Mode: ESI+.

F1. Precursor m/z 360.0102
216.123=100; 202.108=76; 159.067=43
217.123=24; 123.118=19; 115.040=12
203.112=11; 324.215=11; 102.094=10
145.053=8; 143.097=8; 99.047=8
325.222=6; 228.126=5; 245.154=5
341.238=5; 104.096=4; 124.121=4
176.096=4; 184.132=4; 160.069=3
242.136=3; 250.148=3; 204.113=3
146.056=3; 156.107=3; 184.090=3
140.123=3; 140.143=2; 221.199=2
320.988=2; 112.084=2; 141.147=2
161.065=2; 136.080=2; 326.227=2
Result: Fragments with one fitting formula: 123.118 C9H15+, 115.040 C5H7O3+. Retention 3.4 min.

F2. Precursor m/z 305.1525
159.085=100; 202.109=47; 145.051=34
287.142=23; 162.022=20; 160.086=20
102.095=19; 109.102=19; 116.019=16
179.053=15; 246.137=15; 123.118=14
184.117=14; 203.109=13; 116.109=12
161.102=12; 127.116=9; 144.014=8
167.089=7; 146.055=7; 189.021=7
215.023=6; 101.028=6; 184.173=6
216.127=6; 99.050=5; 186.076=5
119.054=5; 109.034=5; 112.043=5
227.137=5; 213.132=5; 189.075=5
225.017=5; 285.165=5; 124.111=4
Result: Likely formula C13H24N2O4S ([M+H]+, ion C13H25N2O4S+). Class: Carboxylic acids and derivatives. A better scan would help confirm this. Retention 3.3 min.
Peak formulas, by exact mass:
  109.102 C8H13+ loss of C5H12N2O4S
  119.054 C5H11OS+ loss of C8H14N2O3
  123.118 C9H15+ loss of C4H10N2O4S
  145.051 C6H9O4+ loss of C7H16N2S
  159.085 C8H15OS+ loss of C5H10N2O3
  162.022 C5H8NO3S+ loss of C8H17NO
  167.089 C10H15S+ loss of C3H10N2O4
  179.053 C10H11OS+ loss of C3H14N2O3
  184.117 C10H18NS+ loss of C3H7NO4
  186.076 C8H12NO4+ loss of C5H13NS
  189.021 C7H9O4S+ loss of C6H16N2
  189.075 C12H13S+ loss of CH12N2O4
  202.109 C9H16NO4+ loss of C4H9NS
  213.132 C12H21OS+ loss of CH4N2O3
  287.142 C13H23N2O3S+ loss of H2O

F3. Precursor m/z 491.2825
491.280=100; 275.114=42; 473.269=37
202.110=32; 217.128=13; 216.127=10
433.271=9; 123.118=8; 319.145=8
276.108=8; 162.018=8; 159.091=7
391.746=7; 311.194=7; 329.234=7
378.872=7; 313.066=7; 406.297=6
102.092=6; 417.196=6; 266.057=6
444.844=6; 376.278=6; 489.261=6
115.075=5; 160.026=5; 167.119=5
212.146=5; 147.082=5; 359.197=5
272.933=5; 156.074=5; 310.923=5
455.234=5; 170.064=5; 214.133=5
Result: Mass differences fit C6H10O5 to 329.234. Fragments with one fitting formula: 123.118 C9H15+. Retention 3.4 min.

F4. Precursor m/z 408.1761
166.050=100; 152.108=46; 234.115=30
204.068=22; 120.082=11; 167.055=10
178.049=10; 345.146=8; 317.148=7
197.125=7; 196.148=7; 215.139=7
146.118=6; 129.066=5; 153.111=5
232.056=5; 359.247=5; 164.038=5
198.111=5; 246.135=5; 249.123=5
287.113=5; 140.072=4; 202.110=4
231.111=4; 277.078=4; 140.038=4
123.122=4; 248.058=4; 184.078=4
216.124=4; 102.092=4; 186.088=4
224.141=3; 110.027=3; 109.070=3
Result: Ion formula probably C19H26N3O7+. Retention 3.1 min.
Peak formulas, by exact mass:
  120.082 C8H10N+
  129.066 C5H9N2O2+
  140.072 C7H10NO2+
  146.118 C7H16NO2+
  152.108 C9H14NO+
  166.050 C8H8NO3+
  204.068 C14H8N2+•
  215.139 C10H19N2O3+ loss of C9H7NO4
  234.115 C13H16NO3+ loss of C6H10N2O4
  246.135 C11H20NO5+ loss of C8H6N2O2
  249.123 C13H17N2O3+ loss of C6H9NO4
  287.113 C13H19O7+ loss of C6H7N3
  345.146 C18H21N2O5+ loss of CH5NO2

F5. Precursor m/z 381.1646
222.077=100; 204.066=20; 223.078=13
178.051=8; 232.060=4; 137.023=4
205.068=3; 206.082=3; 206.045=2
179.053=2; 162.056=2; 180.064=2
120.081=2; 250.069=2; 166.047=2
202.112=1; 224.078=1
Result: Likely formula C18H24N2O7 ([M+H]+, ion C18H25N2O7+). Class: Carboxylic acids and derivatives. Retention 3.2 min.
Peak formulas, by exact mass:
  137.023 C7H5O3+
  178.051 C9H8NO3+
  204.066 C11H10NO3+ loss of C7H15NO4
  222.077 C11H12NO4+ loss of C7H13NO3
  232.060 C12H10NO4+ loss of C6H15NO3

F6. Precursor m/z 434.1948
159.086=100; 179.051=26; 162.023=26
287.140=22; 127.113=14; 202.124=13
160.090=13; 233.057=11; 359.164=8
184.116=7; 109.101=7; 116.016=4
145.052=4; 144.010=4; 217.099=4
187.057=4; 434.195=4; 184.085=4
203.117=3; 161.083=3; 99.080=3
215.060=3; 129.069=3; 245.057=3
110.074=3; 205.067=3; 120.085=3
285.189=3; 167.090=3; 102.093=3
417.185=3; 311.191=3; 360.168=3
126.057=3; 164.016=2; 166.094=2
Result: Likely formula C18H31N3O7S ([M+H]+, ion C18H32N3O7S+). Retention 3.4 min.

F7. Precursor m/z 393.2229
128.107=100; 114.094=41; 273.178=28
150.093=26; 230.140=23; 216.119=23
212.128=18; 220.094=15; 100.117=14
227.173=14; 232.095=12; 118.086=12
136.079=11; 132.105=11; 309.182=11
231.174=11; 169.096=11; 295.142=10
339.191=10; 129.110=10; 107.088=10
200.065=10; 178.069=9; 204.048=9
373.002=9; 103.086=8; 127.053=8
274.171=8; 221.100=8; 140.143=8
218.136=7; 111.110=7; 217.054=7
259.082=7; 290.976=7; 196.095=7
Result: Fragments with one fitting formula: 140.143 C9H18N+, 118.086 C5H12NO2+, 103.086 C4H11N2O+. Retention 3.0 min.

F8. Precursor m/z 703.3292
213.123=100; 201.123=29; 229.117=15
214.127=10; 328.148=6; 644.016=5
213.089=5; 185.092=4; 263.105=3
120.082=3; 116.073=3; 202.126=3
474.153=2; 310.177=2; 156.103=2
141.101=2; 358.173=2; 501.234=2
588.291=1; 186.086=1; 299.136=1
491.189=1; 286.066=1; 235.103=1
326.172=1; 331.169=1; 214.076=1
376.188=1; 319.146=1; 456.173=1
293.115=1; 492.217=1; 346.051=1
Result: Likely formula C33H46N6O11 ([M+H]+, ion C33H47N6O11+). Class: Polypeptides. Retention 3.4 min.
Peak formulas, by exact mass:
  185.092 C8H13N2O3+
  201.123 C9H17N2O3+
  213.123 C10H17N2O3+
  229.117 C8H15N5O3+•

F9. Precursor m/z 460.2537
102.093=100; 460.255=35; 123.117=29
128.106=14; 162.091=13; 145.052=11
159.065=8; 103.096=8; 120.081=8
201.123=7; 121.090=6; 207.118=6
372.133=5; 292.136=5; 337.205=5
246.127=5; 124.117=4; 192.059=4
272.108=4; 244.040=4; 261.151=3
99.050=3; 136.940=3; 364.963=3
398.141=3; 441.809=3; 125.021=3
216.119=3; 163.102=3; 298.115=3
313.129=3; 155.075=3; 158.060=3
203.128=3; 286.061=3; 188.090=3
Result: Fragments with one fitting formula: 123.117 C9H15+, 120.081 C8H10N+. Retention 3.2 min.

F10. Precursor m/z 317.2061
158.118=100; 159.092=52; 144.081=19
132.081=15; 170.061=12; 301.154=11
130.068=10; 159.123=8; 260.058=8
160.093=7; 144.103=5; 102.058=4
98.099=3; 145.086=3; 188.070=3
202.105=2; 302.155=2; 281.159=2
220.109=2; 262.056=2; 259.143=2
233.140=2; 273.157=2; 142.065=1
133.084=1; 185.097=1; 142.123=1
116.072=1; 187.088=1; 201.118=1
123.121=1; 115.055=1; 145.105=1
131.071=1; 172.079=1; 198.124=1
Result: Likely formula C15H28N2O5 ([M+H]+, ion C15H29N2O5+). Class: Carboxylic acids and derivatives. Retention 3.2 min.
Peak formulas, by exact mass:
  132.081 C9H10N+ loss of C6H19NO5
  144.081 C10H10N+ loss of C5H19NO5
  144.103 C7H14NO2+ loss of C8H15NO3
  158.118 C8H16NO2+ loss of C7H13NO3
  159.092 C10H11N2+ loss of C5H18O5
  170.061 C11H8NO+ loss of C4H21NO4

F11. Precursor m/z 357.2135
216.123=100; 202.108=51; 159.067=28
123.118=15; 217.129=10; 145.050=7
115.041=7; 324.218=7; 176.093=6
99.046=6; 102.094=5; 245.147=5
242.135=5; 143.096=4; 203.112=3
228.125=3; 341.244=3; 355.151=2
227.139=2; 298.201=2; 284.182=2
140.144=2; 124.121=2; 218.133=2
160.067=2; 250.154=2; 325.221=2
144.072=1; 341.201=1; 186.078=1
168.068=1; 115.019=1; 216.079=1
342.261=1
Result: Reads as magnesium adduct ion (MgC17H34N2O2Cl+). Retention 3.3 min.

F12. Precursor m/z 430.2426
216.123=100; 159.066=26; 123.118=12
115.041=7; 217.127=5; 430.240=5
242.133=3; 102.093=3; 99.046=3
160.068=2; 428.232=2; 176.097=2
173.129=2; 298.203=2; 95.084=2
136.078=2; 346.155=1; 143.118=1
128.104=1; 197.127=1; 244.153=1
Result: Tentatively COC(=O)CCC(=O)OCCN1C(C)(C)CC(OC(=O)CCC(=O)OC)CC1(C)C (C21H35NO8, [M+H]+). A better scan would help confirm this. Retention 3.2 min.
Chance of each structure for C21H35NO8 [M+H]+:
  COC(=O)CCC(=O)OCCN1C(C)(C)CC(OC(=O)CCC(=O)OC)CC1(C)C: 0.60
  something else: 0.40
Peak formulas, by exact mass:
  159.066 C7H11O4+
  216.123 C10H18NO4+
  430.240 C21H36NO8+ (precursor)

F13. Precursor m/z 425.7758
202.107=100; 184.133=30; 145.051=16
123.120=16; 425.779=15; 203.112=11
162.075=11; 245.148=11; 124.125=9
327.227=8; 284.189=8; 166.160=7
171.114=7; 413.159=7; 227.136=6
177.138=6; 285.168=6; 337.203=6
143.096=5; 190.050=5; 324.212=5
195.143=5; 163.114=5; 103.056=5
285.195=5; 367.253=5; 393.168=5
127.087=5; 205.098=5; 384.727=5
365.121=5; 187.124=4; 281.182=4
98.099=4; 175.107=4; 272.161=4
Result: Fragments with one fitting formula: 166.160 C11H20N+, 103.056 C8H7+. Retention 3.4 min.

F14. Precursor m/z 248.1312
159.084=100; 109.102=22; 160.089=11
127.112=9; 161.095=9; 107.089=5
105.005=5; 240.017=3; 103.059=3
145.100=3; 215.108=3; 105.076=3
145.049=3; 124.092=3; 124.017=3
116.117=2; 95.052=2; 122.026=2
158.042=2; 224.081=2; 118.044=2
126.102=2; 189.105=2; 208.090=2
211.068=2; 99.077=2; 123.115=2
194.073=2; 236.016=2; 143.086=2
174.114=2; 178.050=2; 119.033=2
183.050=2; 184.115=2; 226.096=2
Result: Ion formula probably C11H22NO3S+. A better scan would help confirm this. Retention 3.2 min.
Peak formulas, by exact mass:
  109.102 C8H13+ loss of C3H9NO3S
  127.112 C8H15O+ loss of C3H7NO2S
  159.084 C8H15OS+ loss of C3H7NO2

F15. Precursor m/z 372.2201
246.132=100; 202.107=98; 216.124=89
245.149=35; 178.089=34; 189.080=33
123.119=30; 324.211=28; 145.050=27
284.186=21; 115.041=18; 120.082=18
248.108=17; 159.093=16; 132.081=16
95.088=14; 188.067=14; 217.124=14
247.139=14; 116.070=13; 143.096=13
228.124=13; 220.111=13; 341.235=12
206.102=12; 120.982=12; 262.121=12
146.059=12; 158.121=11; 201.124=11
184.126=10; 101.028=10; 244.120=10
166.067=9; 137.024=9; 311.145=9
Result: Fragments with one fitting formula: 132.081 C9H10N+, 120.082 C8H10N+, 116.070 C5H10NO2+. Commonly read as 120.082 (phenylalanine immonium), though other structures fit. Retention 3.1 min.

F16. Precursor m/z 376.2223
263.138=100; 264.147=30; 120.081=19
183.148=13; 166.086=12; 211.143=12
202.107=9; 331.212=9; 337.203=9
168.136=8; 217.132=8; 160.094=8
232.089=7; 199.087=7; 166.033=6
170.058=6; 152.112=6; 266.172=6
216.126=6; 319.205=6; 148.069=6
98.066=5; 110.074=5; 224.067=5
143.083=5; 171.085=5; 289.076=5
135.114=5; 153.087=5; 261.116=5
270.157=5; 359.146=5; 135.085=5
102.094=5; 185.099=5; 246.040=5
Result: Ion formula probably C20H30N3O4+. A better scan would help confirm this. Retention 3.3 min.

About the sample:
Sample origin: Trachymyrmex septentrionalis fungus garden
Instrument: maXis
Study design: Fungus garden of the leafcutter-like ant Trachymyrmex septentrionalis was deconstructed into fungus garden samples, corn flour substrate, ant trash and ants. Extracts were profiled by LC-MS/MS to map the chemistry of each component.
Sample metadata: material: fungus garden; method: C18 reversed phase, ESI positive, maXis Q-TOF; extract: dichloromethane:methanol 2:1
Project: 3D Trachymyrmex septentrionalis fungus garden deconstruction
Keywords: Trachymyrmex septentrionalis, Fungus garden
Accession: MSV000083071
